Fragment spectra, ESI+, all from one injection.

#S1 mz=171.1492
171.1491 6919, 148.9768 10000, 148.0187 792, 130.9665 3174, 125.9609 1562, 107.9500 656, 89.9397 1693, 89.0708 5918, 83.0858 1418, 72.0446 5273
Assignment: Best ion formula, uncertain: C9H19N2O+. RT = 1.4 min

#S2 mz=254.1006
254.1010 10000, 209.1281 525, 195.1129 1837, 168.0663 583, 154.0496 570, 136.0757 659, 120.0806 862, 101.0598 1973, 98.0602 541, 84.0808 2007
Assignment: Low-mass fragments fit 154.0496 C7H8NO3+, 136.0757 C8H10NO+, 120.0806 C8H10N+, 101.0598 C5H9O2+, 98.0602 C5H8NO+, 84.0808 C5H10N+. Possible markers: 136.0757 (tyrosine immonium), 120.0806 (phenylalanine immonium), 84.0808 (lysine or pipecolate immonium). RT = 0.4 min

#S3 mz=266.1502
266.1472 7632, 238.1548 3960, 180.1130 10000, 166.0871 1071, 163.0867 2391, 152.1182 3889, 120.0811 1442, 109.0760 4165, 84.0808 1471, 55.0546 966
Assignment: Losses from the precursor: CO to 238.1548. Candidate ion formulas, none certain: C13H20N3O3+ (score 0.57, explains 83%). Top candidate: [M+H]+ of C13H19N3O3. Assuming C13H20N3O3+: fragments: 238.1548 C12H20N3O2+, 180.1130 C9H14N3O+, 166.0871 C9H12NO2+, 163.0867 C9H11N2O+, 152.1182 C8H14N3+, 120.0811 C8H10N+, 109.0760 C6H9N2+, 84.0808 C5H10N+, 55.0546 C4H7+. RT = 0.5 min

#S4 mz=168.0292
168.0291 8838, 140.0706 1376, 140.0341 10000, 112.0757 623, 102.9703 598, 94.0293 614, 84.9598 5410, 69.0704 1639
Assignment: Tentatively 2,6-Pyridinedicarboxylic acid, O=C(O)c1cccc(C(=O)O)n1 or a related isomer (C7H5NO4, [M+H]+). Class: Pyridines and derivatives. RT = 0.6 min.
Peaks: 94.0293: C5H4NO+ (loss of C2H2O3); 140.0341: C6H6NO3+ (loss of CO); 168.0291: C7H6NO4+ (precursor)
Ranked candidates for C7H5NO4 [M+H]+: 0.49 2,6-Pyridinedicarboxylic acid, O=C(O)c1cccc(C(=O)O)n1; 0.06 Lutidinic acid, O=C(O)c1ccnc(C(=O)O)c1; 0.03 6-formyl-4-oxo-1H-pyridine-2-carboxylic acid, O=Cc1cc(=O)cc(C(=O)O)[nH]1; 0.03 6-formyl-5-hydroxypyridine-2-carboxylic acid, O=Cc1nc(C(=O)O)ccc1O; 0.39 none of these

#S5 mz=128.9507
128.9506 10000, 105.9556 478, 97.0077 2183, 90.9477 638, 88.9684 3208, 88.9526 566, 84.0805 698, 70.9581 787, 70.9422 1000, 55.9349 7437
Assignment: Reads as inorganic or metal-containing ion. RT = 1.3 min

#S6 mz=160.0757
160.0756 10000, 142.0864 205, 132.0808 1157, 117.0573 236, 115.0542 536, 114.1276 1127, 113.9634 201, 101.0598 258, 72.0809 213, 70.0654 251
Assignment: C10H10NO+; most likely C10H9NO as [M+H]+. No structure assigned. RT = 0.5 min

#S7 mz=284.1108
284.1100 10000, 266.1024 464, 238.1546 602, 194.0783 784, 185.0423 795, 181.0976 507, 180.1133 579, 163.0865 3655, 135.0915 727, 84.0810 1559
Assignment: Ion formula C11H19NNaO6+; adduct and structure open. A better scan would help confirm this. RT = 0.5 min

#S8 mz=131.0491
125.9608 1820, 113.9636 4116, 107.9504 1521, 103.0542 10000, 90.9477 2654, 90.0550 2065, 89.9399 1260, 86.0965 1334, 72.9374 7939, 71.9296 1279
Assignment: Losses from the precursor: CO to 103.0542. Low-mass fragments fit 103.0542 C8H7+. RT = 0.5 min

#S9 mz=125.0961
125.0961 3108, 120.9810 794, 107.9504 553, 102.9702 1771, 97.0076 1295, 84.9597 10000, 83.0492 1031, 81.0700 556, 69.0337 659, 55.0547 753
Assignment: Best ion formula, uncertain: C8H13O+. Some main peaks are unassigned, so the spectrum may be mixed. RT = 0.8 min

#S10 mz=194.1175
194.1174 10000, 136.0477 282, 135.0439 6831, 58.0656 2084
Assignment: Tentatively (4-carboxyphenyl)methyl-trimethylazanium, C[N+](C)(C)Cc1ccc(C(=O)O)cc1 (C11H16NO2, [M]+). RT = 1.6 min.
Peaks: 58.0656: C3H8N+; 135.0439: C8H7O2+ (loss of C3H9N); 194.1174: C11H16NO2+ (precursor)
Ranked candidates for C11H16NO2 [M]+: 0.58 (4-carboxyphenyl)methyl-trimethylazanium, C[N+](C)(C)Cc1ccc(C(=O)O)cc1; 0.06 (3-carboxyphenyl)methyl-trimethylazanium, C[N+](C)(C)Cc1cccc(C(=O)O)c1; 0.36 none of these

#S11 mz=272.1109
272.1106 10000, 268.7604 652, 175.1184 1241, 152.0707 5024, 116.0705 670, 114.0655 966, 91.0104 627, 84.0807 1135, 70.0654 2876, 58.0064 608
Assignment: Low-mass fragments fit 152.0707 C8H10NO2+, 116.0705 C5H10NO2+, 84.0807 C5H10N+, 70.0654 C4H8N+. Possible markers: 84.0807 (lysine or pipecolate immonium), 70.0654 (proline immonium). RT = 0.4 min

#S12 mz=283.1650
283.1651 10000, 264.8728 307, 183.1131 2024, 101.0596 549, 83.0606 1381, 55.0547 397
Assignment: Best ion formula, uncertain: C14H23N2O4+. RT = 1.0 min.
Peaks: 55.0547: C4H7+; 83.0606: C4H7N2+; 101.0596: C5H9O2+; 183.1131: C9H15N2O2+; 283.1651: C14H23N2O4+ (precursor)
Ranked candidates for C14H23N2O4 [M]+: 0.16 Cc1n(CCCCC(=O)O)cc[n+]1CCCCC(=O)O (in silico); 0.84 none of these

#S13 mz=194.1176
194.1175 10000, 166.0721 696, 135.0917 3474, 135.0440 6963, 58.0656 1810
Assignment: C11H16NO2+; most likely C11H16NO2 as [M]+. No structure assigned. A better scan would help confirm this. RT = 0.6 min.
Peaks: 58.0656: C3H8N+; 135.0440: C8H7O2+ (loss of C3H9N); 194.1175: C11H16NO2+ (precursor)
Ranked candidates for C11H16NO2 [M]+: 0.38 (4-carboxyphenyl)methyl-trimethylazanium, C[N+](C)(C)Cc1ccc(C(=O)O)cc1; 0.04 (3-carboxyphenyl)methyl-trimethylazanium, C[N+](C)(C)Cc1cccc(C(=O)O)c1; 0.58 none of these

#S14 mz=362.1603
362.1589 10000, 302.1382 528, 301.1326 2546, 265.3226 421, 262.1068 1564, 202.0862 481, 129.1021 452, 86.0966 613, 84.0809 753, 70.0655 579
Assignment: Low-mass fragments fit 129.1021 C6H13N2O+, 86.0966 C5H12N+, 84.0809 C5H10N+, 70.0655 C4H8N+. Possible markers: 86.0966 (leucine or isoleucine immonium), 84.0809 (lysine or pipecolate immonium), 70.0655 (proline immonium). RT = 0.5 min

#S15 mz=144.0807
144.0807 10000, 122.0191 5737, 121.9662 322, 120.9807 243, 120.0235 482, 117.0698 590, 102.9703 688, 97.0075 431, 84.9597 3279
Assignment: Best ion formula, uncertain: C10H10N+. The call may need more than this one scan. RT = 1.2 min

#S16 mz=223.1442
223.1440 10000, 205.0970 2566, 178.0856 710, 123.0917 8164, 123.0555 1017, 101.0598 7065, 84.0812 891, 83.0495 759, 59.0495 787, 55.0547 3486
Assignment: Best ion formula, uncertain: C12H19N2O2+. RT = 0.4 min.
Peaks: 55.0547: C4H7+; 59.0495: C3H7O+; 83.0495: C5H7O+; 84.0812: C5H10N+; 101.0598: C5H9O2+; 123.0555: C6H7N2O+; 123.0917: C7H11N2+; 178.0856: C10H12NO2+ (loss of C2H7N); 223.1440: C12H19N2O2+ (precursor)

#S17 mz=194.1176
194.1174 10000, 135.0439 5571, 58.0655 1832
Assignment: Tentatively (4-carboxyphenyl)methyl-trimethylazanium, C[N+](C)(C)Cc1ccc(C(=O)O)cc1 (C11H16NO2, [M]+). RT = 1.1 min.
Peaks: 58.0655: C3H8N+; 135.0439: C8H7O2+ (loss of C3H9N); 194.1174: C11H16NO2+ (precursor)
Ranked candidates for C11H16NO2 [M]+: 0.58 (4-carboxyphenyl)methyl-trimethylazanium, C[N+](C)(C)Cc1ccc(C(=O)O)cc1; 0.06 (3-carboxyphenyl)methyl-trimethylazanium, C[N+](C)(C)Cc1cccc(C(=O)O)c1; 0.36 none of these

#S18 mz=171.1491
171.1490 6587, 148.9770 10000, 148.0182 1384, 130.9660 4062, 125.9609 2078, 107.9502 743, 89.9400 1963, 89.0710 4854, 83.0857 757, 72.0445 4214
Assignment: Best ion formula, uncertain: C9H19N2O+. Some main peaks are unassigned, so the spectrum may be mixed. RT = 0.8 min

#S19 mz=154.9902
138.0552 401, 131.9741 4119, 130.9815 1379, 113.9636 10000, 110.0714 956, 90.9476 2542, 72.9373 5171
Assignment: Reads as inorganic or metal-containing ion. RT = 0.5 min

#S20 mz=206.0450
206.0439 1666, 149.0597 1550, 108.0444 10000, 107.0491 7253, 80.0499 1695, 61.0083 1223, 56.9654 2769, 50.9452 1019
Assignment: C10H8NO4+; most likely C10H7NO4 as [M+H]+. No structure assigned. A better scan would help confirm this. RT = 0.6 min.
Peaks: 107.0491: C7H7O+ (loss of C3HNO3); 108.0444: C6H6NO+ (loss of C4H2O3); 206.0439: C10H8NO4+ (precursor)
Ranked candidates for C10H7NO4 [M+H]+: 0.07 xanthurenic acid, O=C(O)c1cc(O)c2cccc(O)c2n1; 0.05 4,8-dioxo-1,5-dihydroquinoline-2-carboxylic acid, O=C(O)c1cc(=O)c2c([nH]1)C(=O)C=CC2; 0.88 none of these

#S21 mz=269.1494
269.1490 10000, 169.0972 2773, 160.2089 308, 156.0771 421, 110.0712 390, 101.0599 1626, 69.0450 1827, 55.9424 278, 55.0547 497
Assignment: Best ion formula, uncertain: C13H21N2O4+. Another ion of the same compound would help confirm this. RT = 0.6 min.
Peaks: 55.0547: C4H7+; 69.0450: C3H5N2+; 101.0599: C5H9O2+; 169.0972: C8H13N2O2+; 269.1490: C13H21N2O4+ (precursor)

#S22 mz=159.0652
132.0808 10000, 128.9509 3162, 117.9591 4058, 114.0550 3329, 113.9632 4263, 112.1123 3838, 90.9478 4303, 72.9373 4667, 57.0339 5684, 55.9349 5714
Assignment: Low-mass fragments fit 114.0550 C5H8NO2+, 57.0339 C3H5O+. RT = 0.5 min

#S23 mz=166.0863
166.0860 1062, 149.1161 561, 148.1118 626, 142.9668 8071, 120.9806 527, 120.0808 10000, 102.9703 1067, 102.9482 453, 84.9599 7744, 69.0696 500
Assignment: [M+H]+ of C9H11NO2, probably Phenylalanine, NC(Cc1ccccc1)C(=O)O. Some main peaks are unassigned, so the spectrum may be mixed. RT = 0.6 min

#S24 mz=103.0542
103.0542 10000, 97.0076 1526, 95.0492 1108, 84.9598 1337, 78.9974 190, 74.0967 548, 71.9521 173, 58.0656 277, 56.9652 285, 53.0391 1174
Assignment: Ion formula C8H7+; adduct and structure open. A better scan would help confirm this. RT = 0.5 min

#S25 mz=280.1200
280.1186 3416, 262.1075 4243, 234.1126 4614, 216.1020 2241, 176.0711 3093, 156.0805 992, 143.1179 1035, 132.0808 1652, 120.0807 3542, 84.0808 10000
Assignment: Best ion formula, uncertain: C14H18NO5+. RT = 0.5 min.
Peaks: 84.0808: C5H10N+; 120.0807: C8H10N+; 132.0808: C9H10N+; 156.0805: C11H10N+; 176.0711: C10H10NO2+; 216.1020: C13H14NO2+ (loss of CH2O2 + H2O); 234.1126: C13H16NO3+ (loss of CH2O2); 262.1075: C14H16NO4+ (loss of H2O); 280.1186: C14H18NO5+ (precursor)

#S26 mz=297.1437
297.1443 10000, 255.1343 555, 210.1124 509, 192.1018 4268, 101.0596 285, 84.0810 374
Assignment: C14H21N2O5+; most likely C14H20N2O5 as [M+H]+. No structure assigned. A better scan would help confirm this. RT = 0.5 min.
Peaks: 84.0810: C5H10N+; 101.0596: C5H9O2+; 192.1018: C11H14NO2+; 210.1124: C11H16NO3+ (loss of C3H5NO2); 255.1343: C12H19N2O4+ (loss of C2H2O); 297.1443: C14H21N2O5+ (precursor)
Ranked candidates for C14H20N2O5 [M+H]+: 0.06 CC(=O)NC(CCCCn1cc(O)c(=O)cc1C)C(=O)O (in silico); 0.04 CC(=O)NC(CCCCn1ccc(=O)c(O)c1C)C(=O)O (in silico); 0.03 CC(=O)NC(CCCCNCC(=O)c1ccco1)C(=O)O (in silico); 0.87 none of these

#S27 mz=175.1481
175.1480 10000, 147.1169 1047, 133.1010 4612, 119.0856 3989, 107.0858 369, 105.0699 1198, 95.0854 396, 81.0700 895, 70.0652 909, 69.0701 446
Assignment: Losses from the precursor: C2H4 to 147.1169, C3H6 to 133.1010, C4H8 to 119.0856. Low-mass fragments fit 147.1169 C11H15+, 133.1010 C10H13+, 119.0856 C9H11+, 107.0858 C8H11+, 105.0699 C8H9+, 95.0854 C7H11+, 81.0700 C6H9+, 69.0701 C5H9+. RT = 0.6 min

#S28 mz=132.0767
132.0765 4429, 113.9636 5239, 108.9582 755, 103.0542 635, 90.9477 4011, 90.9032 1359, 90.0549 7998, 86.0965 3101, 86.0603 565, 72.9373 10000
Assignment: Ion formula C4H10N3O2+; adduct and structure open. Some main peaks are unassigned, so the spectrum may be mixed. RT = 0.5 min

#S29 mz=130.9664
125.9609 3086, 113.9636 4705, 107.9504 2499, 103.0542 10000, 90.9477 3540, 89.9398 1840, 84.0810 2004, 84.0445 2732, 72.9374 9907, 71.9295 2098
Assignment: Reads as iron adduct ion (FeC2H5NO2+). RT = 0.5 min

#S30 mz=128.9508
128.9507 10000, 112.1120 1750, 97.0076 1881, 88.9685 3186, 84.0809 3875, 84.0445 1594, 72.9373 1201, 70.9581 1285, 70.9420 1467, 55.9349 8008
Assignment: Reads as inorganic or metal-containing ion. RT = 0.6 min

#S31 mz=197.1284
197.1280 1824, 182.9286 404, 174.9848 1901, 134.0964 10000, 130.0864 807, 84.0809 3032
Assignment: [M+H]+ of C10H16N2O2, probably alpha-Amino-1H-pyrrole-1-hexanoic acid, NC(CCCCn1cccc1)C(=O)O. Class: Carboxylic acids and derivatives. RT = 1.4 min.
Peaks: 84.0809: C5H10N+; 130.0864: C6H12NO2+ from *CCCCC(N)C(=O)O; 134.0964: C9H12N+ (loss of CH5NO2); 197.1280: C10H17N2O2+ (precursor)
Ranked candidates for C10H16N2O2 [M+H]+: 0.72 alpha-Amino-1H-pyrrole-1-hexanoic acid, NC(CCCCn1cccc1)C(=O)O; 0.28 none of these

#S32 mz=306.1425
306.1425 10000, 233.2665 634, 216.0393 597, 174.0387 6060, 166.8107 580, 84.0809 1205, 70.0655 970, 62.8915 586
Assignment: Best ion formula, uncertain: C13H21N3NaO4+. Another ion of the same compound would help confirm this. RT = 0.5 min

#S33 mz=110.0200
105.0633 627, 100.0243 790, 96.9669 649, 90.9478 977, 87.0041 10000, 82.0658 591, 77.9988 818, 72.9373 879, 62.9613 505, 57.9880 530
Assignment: Reads as magnesium adduct ion (MgC2H4N3O+). A better scan would help confirm this. RT = 1.3 min

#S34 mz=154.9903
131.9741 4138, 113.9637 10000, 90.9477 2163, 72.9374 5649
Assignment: Reads as inorganic or metal-containing ion. RT = 1.0 min

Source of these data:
Organism: Rattus norvegicus
MS platform: Q Exactive
Preparation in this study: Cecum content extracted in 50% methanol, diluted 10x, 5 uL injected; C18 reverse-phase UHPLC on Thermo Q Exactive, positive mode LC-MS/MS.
Material: cecum
Setting: site MI
Method: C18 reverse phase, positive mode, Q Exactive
Extract: 50% MeOH
Study: CMI - SEED - Cecum Metabolomics
Repository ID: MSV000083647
